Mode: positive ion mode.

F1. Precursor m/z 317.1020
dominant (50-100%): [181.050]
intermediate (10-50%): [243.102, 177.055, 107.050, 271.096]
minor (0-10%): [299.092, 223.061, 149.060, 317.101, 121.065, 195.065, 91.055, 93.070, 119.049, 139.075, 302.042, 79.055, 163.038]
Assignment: [M+H]+ of C17H16O6; a weak lead is Cc1c(O)c(C)c2c(c1O)C(=O)C(O)C(c1ccc(O)cc1)O2 or something close to it. Likely class: Flavonoids. Confidence 0.51. Energy setting: 27.5.
Candidates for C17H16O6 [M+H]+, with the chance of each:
Cc1c(O)c(C)c2c(c1O)C(=O)C(O)C(c1ccc(O)cc1)O2 21%
6-Methyl-7-O-methylaromadendrin, COc1cc2c(c(O)c1C)C(=O)C(O)C(c1ccc(O)cc1)O2 8%
COc1c(C)c(O)cc2c1C(=O)C(O)C(c1ccc(O)cc1)O2 3%
not listed 68%
Assigned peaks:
107.050: C7H7O+
121.065: C8H9O+
149.060: C9H9O2+
177.055: C10H9O3+
181.050: C9H9O4+
195.065: C10H11O4+
223.061: C11H11O5+ (C6H6O lost)
243.102: C15H15O3+ (C2H2O3 lost)
271.096: C16H15O4+ (CH2O2 lost)
299.092: C17H15O5+ (H2O lost)
317.101: precursor

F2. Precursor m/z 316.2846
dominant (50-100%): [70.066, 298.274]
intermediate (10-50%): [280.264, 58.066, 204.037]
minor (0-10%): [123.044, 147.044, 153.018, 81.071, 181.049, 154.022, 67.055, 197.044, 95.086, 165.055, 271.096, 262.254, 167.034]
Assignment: The ion is C18H38NO3+. Confidence 0.99. Energy setting: 27.5.
Candidates, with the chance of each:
FA 18:1+1O, CCCCCCCCC1OC1CCCCCCCC(=O)O as [M+NH4]+ 25%
Prosopine, CC(O)CCCCCCCCCCC1CCC(O)C(CO)N1 as [M+H]+ 6%
not listed 69%
Assigned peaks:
58.066: C3H8N+
67.055: C5H7+
70.066: C4H8N+
81.071: C6H9+
95.086: C7H11+
280.264: C18H34NO+ (2 H2O lost)
298.274: C18H36NO2+ (H2O lost)

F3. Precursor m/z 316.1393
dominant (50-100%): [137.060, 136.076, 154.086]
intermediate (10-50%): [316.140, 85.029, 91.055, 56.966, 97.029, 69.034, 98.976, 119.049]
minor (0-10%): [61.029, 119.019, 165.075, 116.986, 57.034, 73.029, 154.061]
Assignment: Likely formula C14H21NO7 ([M+H]+, ion C14H22NO7+). Confidence 0.79. Energy setting: 27.5.
Assigned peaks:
57.034: C3H5O+
61.029: C2H5O2+
69.034: C4H5O+
73.029: C3H5O2+
85.029: C4H5O2+
91.055: C7H7+
97.029: C5H5O2+
119.049: C8H7O+
136.076: C8H10NO+
137.060: C8H9O2+
154.086: C8H12NO2+
316.140: precursor

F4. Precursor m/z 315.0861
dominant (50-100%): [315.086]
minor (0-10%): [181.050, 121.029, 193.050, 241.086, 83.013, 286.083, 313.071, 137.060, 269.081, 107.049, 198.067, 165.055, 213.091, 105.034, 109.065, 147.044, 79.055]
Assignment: [M+H]+ of C17H14O6; a weak lead is Cc1c(O)c(C)c2oc(-c3ccc(O)cc3)c(O)c(=O)c2c1O or something close to it. Likely class: Flavonoids. Confidence 0.52. Energy setting: 27.5.
Candidates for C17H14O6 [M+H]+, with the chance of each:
Cc1c(O)c(C)c2oc(-c3ccc(O)cc3)c(O)c(=O)c2c1O 35%
not listed 65%
Assigned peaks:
79.055: C6H7+
83.013: C4H3O2+
105.034: C7H5O+
107.049: C7H7O+
109.065: C7H9O+
121.029: C7H5O2+
137.060: C8H9O2+
147.044: C9H7O2+
165.055: C9H9O3+
181.050: C9H9O4+
193.050: C10H9O4+
198.067: C13H10O2+•
213.091: C14H13O2+
241.086: C15H13O3+ (C2H2O3 lost)
269.081: C16H13O4+ (CH2O2 lost)
286.083: C16H14O5+•
315.086: precursor

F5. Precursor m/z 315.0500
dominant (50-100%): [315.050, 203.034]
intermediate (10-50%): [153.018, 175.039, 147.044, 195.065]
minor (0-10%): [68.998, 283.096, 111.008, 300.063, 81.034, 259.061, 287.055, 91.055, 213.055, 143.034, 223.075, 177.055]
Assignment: Likely formula C16H10O7 ([M+H]+, ion C16H11O7+). Confidence 0.72. Energy setting: 27.5.
Assigned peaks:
68.998: C3HO2+
81.034: C5H5O+
111.008: C5H3O3+
147.044: C9H7O2+
153.018: C7H5O4+
175.039: C10H7O3+
203.034: C11H7O4+
213.055: C13H9O3+
259.061: C14H11O5+ (C2O2 lost)
287.055: C15H11O6+ (CO lost)
315.050: precursor

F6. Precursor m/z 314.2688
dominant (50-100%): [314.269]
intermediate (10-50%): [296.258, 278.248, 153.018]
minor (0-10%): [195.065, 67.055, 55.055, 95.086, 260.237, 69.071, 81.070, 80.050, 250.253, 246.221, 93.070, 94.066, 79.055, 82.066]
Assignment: Likely formula C18H35NO3 ([M+H]+, ion C18H36NO3+). Confidence 0.80. Energy setting: 27.5.
Assigned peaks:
55.055: C4H7+
67.055: C5H7+
69.071: C5H9+
79.055: C6H7+
80.050: C5H6N+
81.070: C6H9+
82.066: C5H8N+
93.070: C7H9+
94.066: C6H8N+
95.086: C7H11+
246.221: C17H28N+ (CH8O3 lost)
250.253: C17H32N+ (CH2O2 + H2O lost)
260.237: C18H30N+ (3 H2O lost)
278.248: C18H32NO+ (2 H2O lost)
296.258: C18H34NO2+ (H2O lost)
314.269: precursor

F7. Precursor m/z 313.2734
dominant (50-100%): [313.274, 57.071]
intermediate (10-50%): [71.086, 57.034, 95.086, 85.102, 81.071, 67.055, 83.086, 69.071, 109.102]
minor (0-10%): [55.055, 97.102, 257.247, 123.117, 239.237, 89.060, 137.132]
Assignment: Probably MG 16:0, C19H38O4, as [M+H-H2O]+. Confidence 0.84. Energy setting: 27.5.
Assigned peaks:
55.055: C4H7+
57.034: C3H5O+
57.071: C4H9+
67.055: C5H7+
69.071: C5H9+
71.086: C5H11+
81.071: C6H9+
83.086: C6H11+
85.102: C6H13+
95.086: C7H11+
97.102: C7H13+
109.102: C8H13+
123.117: C9H15+
239.237: C16H31O+ (C3H6O2 lost)
257.247: C16H33O2+ (C3H4O lost)
313.274: precursor

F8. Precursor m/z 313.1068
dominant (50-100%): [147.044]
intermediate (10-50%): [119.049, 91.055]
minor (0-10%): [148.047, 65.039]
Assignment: Likely formula C18H16O5 ([M+H]+, ion C18H17O5+). Likely class: Cinnamic acids and derivatives. Confidence 0.89. Energy setting: 27.5.
Candidates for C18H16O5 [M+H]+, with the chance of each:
COc1ccc(C(C)=O)c(OC(=O)C=Cc2ccc(O)cc2)c1 8%
O=C(O)CCc1ccc(OC(=O)C=Cc2ccc(O)cc2)cc1 3%
not listed 89%
Assigned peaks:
91.055: C7H7+
119.049: C8H7O+
147.044: C9H7O2+

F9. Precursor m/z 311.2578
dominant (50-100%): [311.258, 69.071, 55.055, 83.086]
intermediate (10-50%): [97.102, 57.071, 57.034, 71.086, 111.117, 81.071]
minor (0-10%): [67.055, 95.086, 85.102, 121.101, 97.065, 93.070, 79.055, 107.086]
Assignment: Tentatively the lipid MG 16:1 (C19H36O4, [M+H-H2O]+). Confidence 0.52. Energy setting: 27.5.
Assigned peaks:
55.055: C4H7+
57.034: C3H5O+
57.071: C4H9+
67.055: C5H7+
69.071: C5H9+
71.086: C5H11+
79.055: C6H7+
81.071: C6H9+
83.086: C6H11+
85.102: C6H13+
93.070: C7H9+
95.086: C7H11+
97.065: C6H9O+
97.102: C7H13+
107.086: C8H11+
111.117: C8H15+
121.101: C9H13+
311.258: precursor

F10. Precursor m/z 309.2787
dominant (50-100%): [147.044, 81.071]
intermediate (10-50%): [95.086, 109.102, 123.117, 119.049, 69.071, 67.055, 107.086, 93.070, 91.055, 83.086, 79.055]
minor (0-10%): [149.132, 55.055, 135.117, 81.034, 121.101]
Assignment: The ion is C20H37O2+. Confidence 1.00. Energy setting: 27.5.
Assigned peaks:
55.055: C4H7+
67.055: C5H7+
69.071: C5H9+
79.055: C6H7+
81.034: C5H5O+
81.071: C6H9+
83.086: C6H11+
91.055: C7H7+
93.070: C7H9+
95.086: C7H11+
107.086: C8H11+
109.102: C8H13+
121.101: C9H13+
123.117: C9H15+
135.117: C10H15+
149.132: C11H17+

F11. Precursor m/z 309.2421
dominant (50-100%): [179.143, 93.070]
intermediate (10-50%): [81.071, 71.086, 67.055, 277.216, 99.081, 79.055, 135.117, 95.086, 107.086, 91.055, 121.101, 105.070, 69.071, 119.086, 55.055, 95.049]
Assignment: Tentatively the lipid FA 18:3;O methyl ester (C19H32O3, [M+H]+). Confidence 0.64. Energy setting: 27.5.
Assigned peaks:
55.055: C4H7+
67.055: C5H7+
69.071: C5H9+
71.086: C5H11+
79.055: C6H7+
81.071: C6H9+
91.055: C7H7+
93.070: C7H9+
95.049: C6H7O+
95.086: C7H11+
99.081: C6H11O+
105.070: C8H9+
107.086: C8H11+
119.086: C9H11+
121.101: C9H13+
135.117: C10H15+
179.143: C12H19O+
277.216: C18H29O2+ (CH4O lost)

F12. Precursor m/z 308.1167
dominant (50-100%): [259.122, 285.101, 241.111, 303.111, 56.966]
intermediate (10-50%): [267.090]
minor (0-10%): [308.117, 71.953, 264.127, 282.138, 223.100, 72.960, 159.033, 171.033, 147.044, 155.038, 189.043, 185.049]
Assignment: Likely calcium adduct ion: CaC14H22NO4+. Confidence 0.76. Energy setting: 27.5.

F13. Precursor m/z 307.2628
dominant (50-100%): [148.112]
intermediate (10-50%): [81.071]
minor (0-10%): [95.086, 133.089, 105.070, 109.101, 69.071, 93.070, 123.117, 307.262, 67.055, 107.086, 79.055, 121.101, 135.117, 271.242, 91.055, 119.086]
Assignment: Likely formula C20H34O2 ([M+H]+, ion C20H35O2+). Some main peaks are unassigned, so the spectrum may be mixed. Energy setting: 27.5.

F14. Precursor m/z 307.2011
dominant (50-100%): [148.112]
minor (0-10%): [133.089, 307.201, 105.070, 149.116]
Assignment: Likely formula C17H26N2O3 ([M+H]+, ion C17H27N2O3+). Confidence 0.81. Energy setting: 27.5.
Assigned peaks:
148.112: C10H14N+
307.201: precursor

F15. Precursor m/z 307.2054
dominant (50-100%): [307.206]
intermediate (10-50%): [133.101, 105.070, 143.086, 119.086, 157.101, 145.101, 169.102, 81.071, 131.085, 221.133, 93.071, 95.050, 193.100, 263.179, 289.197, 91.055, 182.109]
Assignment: Tentative composition C22H27O+. Confidence 0.81. Energy setting: 27.5.
Assigned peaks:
81.071: C6H9+
91.055: C7H7+
93.071: C7H9+
95.050: C6H7O+
105.070: C8H9+
119.086: C9H11+
131.085: C10H11+
133.101: C10H13+
143.086: C11H11+
145.101: C11H13+
157.101: C12H13+
169.102: C13H13+
182.109: C14H14+•
193.100: C15H13+
221.133: C17H17+ (C5H10O lost)
263.179: C20H23+ (C2H4O lost)
307.206: precursor

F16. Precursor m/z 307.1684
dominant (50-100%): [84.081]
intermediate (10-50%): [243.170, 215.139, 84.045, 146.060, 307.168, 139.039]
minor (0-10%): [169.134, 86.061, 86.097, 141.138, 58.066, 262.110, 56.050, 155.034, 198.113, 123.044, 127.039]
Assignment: Fragments with one fitting formula: 169.134 C9H17N2O+, 141.138 C8H17N2+. Energy setting: 27.5.

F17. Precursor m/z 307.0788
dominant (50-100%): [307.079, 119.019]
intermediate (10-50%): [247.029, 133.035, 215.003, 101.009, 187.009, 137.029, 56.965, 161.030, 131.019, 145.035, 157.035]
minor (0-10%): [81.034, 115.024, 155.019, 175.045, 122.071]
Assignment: Fragments with one fitting formula: 122.071 C6H8N3+. Energy setting: 27.5.

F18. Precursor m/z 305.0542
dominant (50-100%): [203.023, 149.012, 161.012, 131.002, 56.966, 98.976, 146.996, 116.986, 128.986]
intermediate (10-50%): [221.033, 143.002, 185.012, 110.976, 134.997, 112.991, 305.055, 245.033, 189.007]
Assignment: Likely calcium adduct ion: CaC10H17O8+. Confidence 0.68. Energy setting: 27.5.

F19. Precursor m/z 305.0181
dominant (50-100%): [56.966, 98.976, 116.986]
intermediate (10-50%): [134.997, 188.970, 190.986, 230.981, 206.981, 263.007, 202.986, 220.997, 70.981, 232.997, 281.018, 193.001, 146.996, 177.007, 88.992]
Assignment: Likely calcium adduct ion: CaC9H13O9+. Confidence 0.79. Energy setting: 27.5.

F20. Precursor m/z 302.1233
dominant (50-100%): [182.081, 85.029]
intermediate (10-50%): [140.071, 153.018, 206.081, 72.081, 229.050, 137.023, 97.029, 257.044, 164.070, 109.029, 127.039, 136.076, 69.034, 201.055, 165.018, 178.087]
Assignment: Likely formula C13H19NO7 ([M+H]+, ion C13H20NO7+). Confidence 0.85. Energy setting: 27.5.
Candidates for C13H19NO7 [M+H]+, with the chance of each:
CCC1=C(C)C(=O)N(C2OC(CO)C(O)C(O)C2O)C1=O 16%
not listed 84%
Assigned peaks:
69.034: C4H5O+
72.081: C4H10N+
85.029: C4H5O2+
97.029: C5H5O2+
109.029: C6H5O2+
127.039: C6H7O3+
136.076: C8H10NO+
137.023: C7H5O3+
140.071: C7H10NO2+
153.018: C7H5O4+
164.070: C9H10NO2+
165.018: C8H5O4+
178.087: C10H12NO2+
182.081: C9H12NO3+
201.055: C12H9O3+
206.081: C11H12NO3+ (C2H8O4 lost)

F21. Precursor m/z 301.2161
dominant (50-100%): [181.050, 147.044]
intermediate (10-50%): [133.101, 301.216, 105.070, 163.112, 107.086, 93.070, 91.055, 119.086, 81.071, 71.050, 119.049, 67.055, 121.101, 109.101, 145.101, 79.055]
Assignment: The ion is C20H29O2+. Confidence 1.00. Energy setting: 27.5.
Assigned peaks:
67.055: C5H7+
71.050: C4H7O+
79.055: C6H7+
81.071: C6H9+
91.055: C7H7+
93.070: C7H9+
105.070: C8H9+
107.086: C8H11+
109.101: C8H13+
119.049: C8H7O+
119.086: C9H11+
121.101: C9H13+
133.101: C10H13+
145.101: C11H13+
147.044: C9H7O2+
163.112: C11H15O+
301.216: precursor

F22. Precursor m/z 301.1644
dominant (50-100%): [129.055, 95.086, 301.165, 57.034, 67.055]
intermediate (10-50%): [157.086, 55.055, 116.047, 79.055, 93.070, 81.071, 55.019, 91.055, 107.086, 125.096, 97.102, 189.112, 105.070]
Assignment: Likely formula C15H24O6 ([M+H]+, ion C15H25O6+). Confidence 0.83. Energy setting: 27.5.
Candidates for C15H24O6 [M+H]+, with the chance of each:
bis(oxiran-2-ylmethyl) nonanedioate, O=C(CCCCCCCC(=O)OCC1CO1)OCC1CO1 49%
2-[[2,3-bis(oxiran-2-ylmethoxy)cyclohexyl]oxymethyl]oxirane, C1CC(OCC2CO2)C(OCC2CO2)C(OCC2CO2)C1 5%
not listed 46%
Assigned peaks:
55.019: C3H3O+
55.055: C4H7+
57.034: C3H5O+
67.055: C5H7+
79.055: C6H7+
81.071: C6H9+
91.055: C7H7+
93.070: C7H9+
95.086: C7H11+
97.102: C7H13+
105.070: C8H9+
107.086: C8H11+
125.096: C8H13O+
129.055: C6H9O3+
157.086: C8H13O3+
189.112: C9H17O4+
301.165: precursor

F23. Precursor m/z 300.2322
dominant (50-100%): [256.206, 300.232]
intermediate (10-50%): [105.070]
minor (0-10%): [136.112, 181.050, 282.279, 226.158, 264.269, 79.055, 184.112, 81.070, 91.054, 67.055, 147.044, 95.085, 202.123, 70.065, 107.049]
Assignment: Tentative composition C20H30NO+. Confidence 0.73. Energy setting: 27.5.
Assigned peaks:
105.070: C8H9+
136.112: C9H14N+
226.158: C16H20N+ (C4H10O lost)
256.206: C18H26N+ (C2H4O lost)
300.232: precursor

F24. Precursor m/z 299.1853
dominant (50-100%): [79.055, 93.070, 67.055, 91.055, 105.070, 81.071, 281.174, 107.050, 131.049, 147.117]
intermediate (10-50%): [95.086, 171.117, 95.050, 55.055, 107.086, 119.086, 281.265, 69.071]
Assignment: Neutral losses: H2O to 281.174. Fragments with one fitting formula: 147.117 C11H15+, 119.086 C9H11+, 107.086 C8H11+, 107.050 C7H7O+, 105.070 C8H9+, 93.070 C7H9+. Energy setting: 27.5.

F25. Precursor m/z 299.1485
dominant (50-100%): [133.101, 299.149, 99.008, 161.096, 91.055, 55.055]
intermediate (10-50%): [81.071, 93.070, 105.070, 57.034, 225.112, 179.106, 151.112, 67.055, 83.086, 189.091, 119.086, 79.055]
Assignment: Likely formula C15H22O6 ([M+H]+, ion C15H23O6+). Confidence 0.80. Energy setting: 27.5.
Assigned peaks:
55.055: C4H7+
57.034: C3H5O+
67.055: C5H7+
79.055: C6H7+
81.071: C6H9+
83.086: C6H11+
91.055: C7H7+
93.070: C7H9+
99.008: C4H3O3+
105.070: C8H9+
119.086: C9H11+
133.101: C10H13+
151.112: C10H15O+
161.096: C11H13O+
179.106: C11H15O2+
189.091: C12H13O2+
225.112: C12H17O4+ (C3H6O2 lost)
299.149: precursor

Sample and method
Species named by the depositors: Cheniella glauca
MS platform: Q Exactive
Study: Reference metabolome of Cheniella glauca, several tissues, redundant spectra removed
